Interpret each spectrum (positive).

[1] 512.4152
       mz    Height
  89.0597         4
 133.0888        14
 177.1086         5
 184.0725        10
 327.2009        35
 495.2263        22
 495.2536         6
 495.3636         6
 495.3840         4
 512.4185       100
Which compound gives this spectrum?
Ion formula probably C26H58NO8+. A better scan would help confirm this. RT = 73 s.
Peak formulas, by exact mass: 89.0597 C4H9O2+; 184.0725 C9H12O4+•; 327.2009 C14H31O8+; 512.4185 C26H58NO8+ (precursor)

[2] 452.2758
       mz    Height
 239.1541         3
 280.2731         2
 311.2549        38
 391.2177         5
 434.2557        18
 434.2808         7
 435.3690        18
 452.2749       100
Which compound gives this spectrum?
Composition C21H43NO7P+; not identified further. A better scan would help confirm this. RT = 76 s

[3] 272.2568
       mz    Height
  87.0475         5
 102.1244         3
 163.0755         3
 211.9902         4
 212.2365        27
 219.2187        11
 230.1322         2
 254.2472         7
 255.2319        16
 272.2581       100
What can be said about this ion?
Ion formula probably C16H34NO2+. RT = 77 s.
Peak formulas, by exact mass: 212.2365 C14H30N+ (C2H4O2 lost); 254.2472 C16H32NO+ (H2O lost); 255.2319 C16H31O2+ (NH3 lost); 272.2581 C16H34NO2+ (precursor)

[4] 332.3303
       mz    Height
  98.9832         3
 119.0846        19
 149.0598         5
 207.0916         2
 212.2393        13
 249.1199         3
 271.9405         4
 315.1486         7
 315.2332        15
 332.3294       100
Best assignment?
Composition C23H42N+; not identified further. A better scan would help confirm this. RT = 91 s

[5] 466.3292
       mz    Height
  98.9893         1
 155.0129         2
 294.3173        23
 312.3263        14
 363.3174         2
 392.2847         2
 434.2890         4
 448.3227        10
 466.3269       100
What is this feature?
Composition C23H49NO6P+; not identified further. A better scan would help confirm this. RT = 159 s.
Peak formulas, by exact mass: 294.3173 C20H40N+; 312.3263 C20H42NO+; 466.3269 C23H49NO6P+ (precursor)

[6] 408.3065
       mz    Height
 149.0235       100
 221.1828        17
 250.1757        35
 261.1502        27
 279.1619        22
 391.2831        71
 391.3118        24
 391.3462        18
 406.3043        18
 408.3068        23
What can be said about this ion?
Likely formula C24H38O4 ([M+NH4]+, ion C24H42NO4+). RT = 170 s

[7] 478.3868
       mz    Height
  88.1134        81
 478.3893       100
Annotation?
Composition C29H52NO4+; not identified further. A better scan would help confirm this. RT = 171 s

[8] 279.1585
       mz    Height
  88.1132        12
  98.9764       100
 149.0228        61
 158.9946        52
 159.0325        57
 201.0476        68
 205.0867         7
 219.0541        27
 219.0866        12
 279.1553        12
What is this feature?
Likely calcium adduct ion: CaC10H27N2O4+. RT = 184 s

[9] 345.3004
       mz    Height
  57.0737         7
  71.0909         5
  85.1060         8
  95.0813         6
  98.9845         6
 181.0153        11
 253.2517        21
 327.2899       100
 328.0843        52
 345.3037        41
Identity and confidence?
Tentatively the lipid MG 17:0 (C20H40O4, [M+H]+). A better scan would help confirm this. RT = 184 s.
Peak formulas, by exact mass: 253.2517 C17H33O+ (C3H8O3 lost); 327.2899 C20H39O3+ (H2O lost); 345.3037 C20H41O4+ (precursor)

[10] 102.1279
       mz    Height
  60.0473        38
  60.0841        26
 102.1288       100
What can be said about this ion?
Ion formula probably C6H16N+. RT = 186 s

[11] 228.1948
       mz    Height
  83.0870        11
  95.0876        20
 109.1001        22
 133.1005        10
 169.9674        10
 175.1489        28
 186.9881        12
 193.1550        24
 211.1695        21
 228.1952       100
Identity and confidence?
Composition C13H26NO2+; not identified further. A better scan would help confirm this. RT = 199 s

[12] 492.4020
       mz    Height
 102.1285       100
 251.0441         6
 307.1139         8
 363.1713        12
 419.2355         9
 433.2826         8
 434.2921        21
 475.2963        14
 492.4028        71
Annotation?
Ion formula probably C30H54NO4+. A better scan would help confirm this. RT = 200 s

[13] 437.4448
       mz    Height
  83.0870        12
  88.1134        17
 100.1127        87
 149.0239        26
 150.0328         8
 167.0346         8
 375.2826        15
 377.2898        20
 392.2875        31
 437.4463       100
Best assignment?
Ion formula probably C28H57N2O+. A better scan would help confirm this. RT = 272 s

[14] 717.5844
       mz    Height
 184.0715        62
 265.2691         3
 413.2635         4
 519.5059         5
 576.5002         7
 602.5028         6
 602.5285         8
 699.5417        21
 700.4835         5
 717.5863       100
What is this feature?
Composition C40H82N2O6P+; not identified further. A better scan would help confirm this. RT = 333 s

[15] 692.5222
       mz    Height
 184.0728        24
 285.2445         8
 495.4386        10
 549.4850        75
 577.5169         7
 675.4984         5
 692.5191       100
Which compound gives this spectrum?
Ion formula probably C37H75NO8P+. RT = 336 s.
Peak formulas, by exact mass: 184.0728 C5H15NO4P+; 285.2445 C20H31N+•; 495.4386 C31H59O4+; 549.4850 C35H65O4+; 675.4984 C37H72O8P+ (NH3 lost); 692.5191 C37H75NO8P+ (precursor)
Ranked candidates for C37H71O8P [M+NH4]+: CCCCCCCCC=CCCCCCCCC(=O)OC(COC(=O)CCCCCCCCCCCCC)COP(=O)(O)OCC: 0.24; not listed: 0.76

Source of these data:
Organism: Mus musculus
Study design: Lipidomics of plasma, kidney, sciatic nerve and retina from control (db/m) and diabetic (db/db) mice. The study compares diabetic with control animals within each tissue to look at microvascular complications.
Enos background: +/+
Genotype: db/db
Material: sciatic nerve
Health: diabetic
Data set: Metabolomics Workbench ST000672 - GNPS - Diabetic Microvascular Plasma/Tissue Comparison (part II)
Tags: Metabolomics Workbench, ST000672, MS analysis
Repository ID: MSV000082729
